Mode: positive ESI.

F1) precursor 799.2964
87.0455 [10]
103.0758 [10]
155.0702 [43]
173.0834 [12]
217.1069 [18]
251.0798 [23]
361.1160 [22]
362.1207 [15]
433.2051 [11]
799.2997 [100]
By mass alone: 87.0455 C4H7O2+. RT = 286 s

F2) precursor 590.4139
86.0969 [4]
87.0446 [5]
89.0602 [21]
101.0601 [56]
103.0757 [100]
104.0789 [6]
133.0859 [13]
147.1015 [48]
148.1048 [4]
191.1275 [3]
By mass alone: 89.0602 C4H9O2+, 87.0446 C4H7O2+. RT = 213 s

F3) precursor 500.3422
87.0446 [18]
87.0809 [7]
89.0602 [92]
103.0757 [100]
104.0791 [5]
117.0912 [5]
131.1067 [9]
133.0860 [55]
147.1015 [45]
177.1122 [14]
Ion formula probably C23H50NO10+. The call may need more than this one scan. RT = 268 s.
Peak assignments: 87.0446 C4H7O2+ | 87.0809 C5H11O+ | 89.0602 C4H9O2+ | 103.0757 C5H11O2+ | 117.0912 C6H13O2+ | 131.1067 C7H15O2+ | 147.1015 C7H15O3+ | 177.1122 C8H17O4+

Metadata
Sample origin: Homo sapiens
Mass spectrometer: Q Exactive
Preparation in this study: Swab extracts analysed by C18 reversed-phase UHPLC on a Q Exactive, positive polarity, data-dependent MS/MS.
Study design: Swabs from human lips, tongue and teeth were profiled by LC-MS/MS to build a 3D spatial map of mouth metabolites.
Material: mouth swab
Method: C18 RP-UHPLC, Q Exactive, positive mode
Project: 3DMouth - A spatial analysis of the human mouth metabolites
Keywords: Human, Swab, Mouth, Teeth
